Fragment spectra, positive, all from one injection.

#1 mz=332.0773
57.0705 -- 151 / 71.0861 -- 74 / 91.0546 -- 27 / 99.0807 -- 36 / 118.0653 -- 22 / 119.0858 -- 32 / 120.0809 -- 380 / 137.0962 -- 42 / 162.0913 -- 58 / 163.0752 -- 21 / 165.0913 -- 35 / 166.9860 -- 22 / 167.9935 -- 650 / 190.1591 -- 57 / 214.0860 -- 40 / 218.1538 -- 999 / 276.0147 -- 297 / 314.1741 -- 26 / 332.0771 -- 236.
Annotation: Losses from the precursor: C4H8 to 276.0147. Small ions: 120.0809 C8H10N+, 71.0861 C5H11+, 57.0705 C4H9+. Observed at 9.8 min.

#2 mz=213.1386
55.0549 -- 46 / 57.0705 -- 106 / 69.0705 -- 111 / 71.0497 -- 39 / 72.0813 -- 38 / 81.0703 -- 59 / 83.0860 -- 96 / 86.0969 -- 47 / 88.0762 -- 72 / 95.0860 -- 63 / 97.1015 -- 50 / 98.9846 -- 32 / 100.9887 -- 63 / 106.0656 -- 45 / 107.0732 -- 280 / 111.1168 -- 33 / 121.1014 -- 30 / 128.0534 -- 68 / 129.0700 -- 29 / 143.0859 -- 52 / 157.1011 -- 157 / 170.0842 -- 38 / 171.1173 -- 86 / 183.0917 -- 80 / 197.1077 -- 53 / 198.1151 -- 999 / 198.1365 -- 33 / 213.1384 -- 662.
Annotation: Likely formula C14H16N2 ([M+H]+, ion C14H17N2+). Confidence 0.85. Observed at 9.8 min.

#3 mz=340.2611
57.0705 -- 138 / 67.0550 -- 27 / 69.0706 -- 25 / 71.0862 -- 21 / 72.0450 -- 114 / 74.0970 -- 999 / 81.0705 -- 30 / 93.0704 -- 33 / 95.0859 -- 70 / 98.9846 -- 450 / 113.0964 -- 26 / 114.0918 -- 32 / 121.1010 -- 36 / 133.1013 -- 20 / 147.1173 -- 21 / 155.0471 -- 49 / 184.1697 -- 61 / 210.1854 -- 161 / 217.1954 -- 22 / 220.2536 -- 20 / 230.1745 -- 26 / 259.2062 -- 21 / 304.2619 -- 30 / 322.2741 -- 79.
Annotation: Small ions: 95.0859 C7H11+, 74.0970 C4H12N+, 72.0450 C3H6NO+, 57.0705 C4H9+. Observed at 9.8 min.

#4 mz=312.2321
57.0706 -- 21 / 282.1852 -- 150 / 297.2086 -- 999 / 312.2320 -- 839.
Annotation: Likely formula C21H29NO ([M+H]+, ion C21H30NO+). Observed at 9.8 min.

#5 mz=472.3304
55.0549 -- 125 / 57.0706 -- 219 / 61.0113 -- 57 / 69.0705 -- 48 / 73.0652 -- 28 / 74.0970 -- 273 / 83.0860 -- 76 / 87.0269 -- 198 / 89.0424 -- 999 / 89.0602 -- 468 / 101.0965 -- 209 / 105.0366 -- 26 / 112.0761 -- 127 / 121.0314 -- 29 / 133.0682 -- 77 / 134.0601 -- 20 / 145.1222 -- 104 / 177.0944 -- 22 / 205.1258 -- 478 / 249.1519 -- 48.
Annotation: Small ions: 112.0761 C6H10NO+, 101.0965 C6H13O+, 89.0602 C4H9O2+, 74.0970 C4H12N+, 55.0549 C4H7+. Observed at 9.8 min.

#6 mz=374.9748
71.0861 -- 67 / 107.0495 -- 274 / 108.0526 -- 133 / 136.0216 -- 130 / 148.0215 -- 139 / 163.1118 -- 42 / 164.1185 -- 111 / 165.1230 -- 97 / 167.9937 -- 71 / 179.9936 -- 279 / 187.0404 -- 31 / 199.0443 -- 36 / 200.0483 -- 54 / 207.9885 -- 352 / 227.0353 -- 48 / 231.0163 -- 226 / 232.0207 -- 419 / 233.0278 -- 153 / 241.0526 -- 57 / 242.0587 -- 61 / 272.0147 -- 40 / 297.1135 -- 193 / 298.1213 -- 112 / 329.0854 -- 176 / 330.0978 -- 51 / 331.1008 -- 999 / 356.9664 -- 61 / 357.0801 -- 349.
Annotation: Small ions: 164.1185 C9H14N3+, 107.0495 C7H7O+, 71.0861 C5H11+. Observed at 9.8 min.

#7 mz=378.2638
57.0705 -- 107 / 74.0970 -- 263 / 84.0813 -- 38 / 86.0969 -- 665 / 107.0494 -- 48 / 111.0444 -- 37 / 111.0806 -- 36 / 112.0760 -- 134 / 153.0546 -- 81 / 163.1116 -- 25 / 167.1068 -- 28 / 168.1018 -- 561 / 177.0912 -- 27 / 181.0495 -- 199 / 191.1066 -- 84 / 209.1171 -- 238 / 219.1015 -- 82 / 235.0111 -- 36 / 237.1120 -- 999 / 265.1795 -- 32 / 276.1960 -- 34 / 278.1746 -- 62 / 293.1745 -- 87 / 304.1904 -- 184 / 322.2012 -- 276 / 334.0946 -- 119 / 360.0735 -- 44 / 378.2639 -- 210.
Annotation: Losses from the precursor: C4H8 to 322.2012. Likely formula C22H35NO4 ([M+H]+, ion C22H36NO4+). Confidence 0.86. Observed at 9.8 min.

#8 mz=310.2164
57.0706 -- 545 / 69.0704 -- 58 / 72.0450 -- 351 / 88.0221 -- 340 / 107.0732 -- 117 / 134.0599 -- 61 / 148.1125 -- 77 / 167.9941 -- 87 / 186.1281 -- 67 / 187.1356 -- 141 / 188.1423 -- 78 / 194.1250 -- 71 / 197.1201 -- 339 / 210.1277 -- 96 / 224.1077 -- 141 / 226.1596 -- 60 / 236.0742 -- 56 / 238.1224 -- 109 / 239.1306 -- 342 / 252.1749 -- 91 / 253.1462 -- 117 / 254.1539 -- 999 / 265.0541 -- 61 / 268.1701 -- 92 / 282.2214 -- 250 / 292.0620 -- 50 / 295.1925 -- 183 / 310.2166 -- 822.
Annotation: Losses from the precursor: CO to 282.2214, C4H8 to 254.1539. Likely formula C21H27NO ([M+H]+, ion C21H28NO+). Confidence 0.85. Observed at 9.8 min.
Possible structures for C21H27NO [M+H]+ (probability): Cc1ccc(N=C2C=C(C(C)(C)C)C(=O)C(C(C)(C)C)=C2)cc1 (0.10) | not listed (0.90)

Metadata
MS platform: Q Exactive HF
Preparation in this study: Culture supernatant extracted by solid phase extraction (PPL); untargeted LC-MS/MS on Q Exactive HF.
Sample: extract: solid phase extraction (PPL); material: culture supernatant
Study: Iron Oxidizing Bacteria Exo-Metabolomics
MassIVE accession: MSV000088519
